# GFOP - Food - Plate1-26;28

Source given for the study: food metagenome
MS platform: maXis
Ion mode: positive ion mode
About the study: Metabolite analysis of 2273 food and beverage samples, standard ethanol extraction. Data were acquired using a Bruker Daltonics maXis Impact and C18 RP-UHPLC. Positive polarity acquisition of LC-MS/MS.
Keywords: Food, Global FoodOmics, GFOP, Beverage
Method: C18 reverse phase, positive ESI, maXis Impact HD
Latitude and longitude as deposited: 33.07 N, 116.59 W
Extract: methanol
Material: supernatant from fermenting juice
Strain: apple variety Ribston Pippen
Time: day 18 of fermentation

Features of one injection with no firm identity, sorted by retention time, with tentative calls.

spec = Spectrum(id=1, rt_s=147, parent_mz=430.2661, data=[(72.081,24,"C4H10N+"),(86.096,59,"C5H12N+"),(119.050,5,"C8H7O+"),(120.064,5),(121.028,7,"C7H5O2+"),(133.057,5),(143.116,6),(145.031,5),(147.044,33,"C9H7O2+"),(156.135,7),(157.134,10),(158.081,6,"C7H12NO3+"),(163.038,6,"C9H7O3+"),(171.115,4),(171.149,100,"C9H19N2O+"),(172.152,11),(177.056,4),(185.130,11),(185.165,19,"C10H21N2O+"),(199.118,4),(199.144,46,"C10H19N2O2+"),(199.179,4),(200.152,4),(213.157,5),(215.139,6,"C10H19N2O3+"),(231.115,4),(233.148,23,"C10H21N2O4+"),(237.025,4),(246.144,4),(254.035,4)])
Interpretation: Ion C19H36N5O6+, likely [M+H]+ of C19H35N5O6; structure open. A better scan would help confirm this. (p = 0.91)

spec = Spectrum(id=2, rt_s=148, parent_mz=431.2863, data=[(72.082,22),(73.083,4),(86.097,60,"C5H12N+"),(87.101,4),(120.066,7,"C4H10NO3+"),(143.117,7,"C7H15N2O+"),(147.044,16,"C9H7O2+"),(156.139,6,"C9H18NO+"),(157.135,4),(171.116,9,"C13H15+"),(171.149,100,"C9H19N2O+"),(172.151,11),(177.052,6),(185.165,20,"C10H21N2O+"),(199.144,52,"C10H19N2O2+"),(200.146,8),(213.159,7,"C11H21N2O2+"),(215.139,6,"C10H19N2O3+"),(233.148,26,"C10H21N2O4+"),(234.152,5),(235.143,5,"C13H19N2O2+"),(429.172,6)])
Interpretation: Ion C20H39N4O6+, likely [M+H]+ of C20H38N4O6; structure open. (p = 0.98).
Chance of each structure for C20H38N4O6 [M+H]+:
  8% CC(C)CC(NC(=O)C(NC(=O)C(N)C(C)C)C(C)C)C(=O)NC(C(=O)O)C(C)O (in silico)
  5% CCC(C)C(NC(=O)C(NC(=O)C(N)C(C)C)C(C)C)C(=O)NC(C(=O)O)C(C)O (in silico)
  87% something else

spec = Spectrum(id=3, rt_s=149, parent_mz=424.2079, data=[(84.046,7),(86.097,100,"C5H12N+"),(87.100,15),(102.055,28,"C4H8NO2+"),(116.071,5),(119.048,14,"C6H5N3+•"),(123.043,17,"C5H5N3O+•"),(127.041,9),(131.002,28),(136.076,89,"C8H10NO+"),(137.078,5),(147.044,39,"C9H7O2+"),(149.012,32),(153.062,6),(165.054,65,"C9H9O3+"),(166.059,13),(167.022,17,"C7H5NO4+•"),(170.118,7,"C9H16NO2+"),(173.127,5,"C8H17N2O2+"),(182.081,77,"C9H12NO3+"),(183.085,15),(196.145,6),(197.127,6),(202.085,6,"C12H12NO2+"),(214.153,6,"C10H20N3O2+"),(215.139,72,"C10H19N2O3+"),(216.142,6),(243.133,33,"C11H19N2O4+"),(244.125,6),(247.108,57,"C13H15N2O3+"),(248.108,9,"C17H14NO+"),(250.057,5),(293.112,75,"C14H17N2O5+"),(294.113,8),(311.104,7,"C17H15N2O4+"),(317.106,11)])
Interpretation: [M+H]+ of C20H29N3O7; a weak lead is Ile-Glu-Tyr, CCC(C)C(N)C(=O)NC(CCC(=O)O)C(=O)NC(Cc1ccc(O)cc1)C(=O)O or something close to it. Class: Polypeptides. (p = 0.52).
Chance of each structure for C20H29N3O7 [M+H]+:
  19% Ile-Glu-Tyr, CCC(C)C(N)C(=O)NC(CCC(=O)O)C(=O)NC(Cc1ccc(O)cc1)C(=O)O
  6% Leu-Glu-Tyr, CC(C)CC(N)C(=O)NC(CCC(=O)O)C(=O)NC(Cc1ccc(O)cc1)C(=O)O
  75% something else
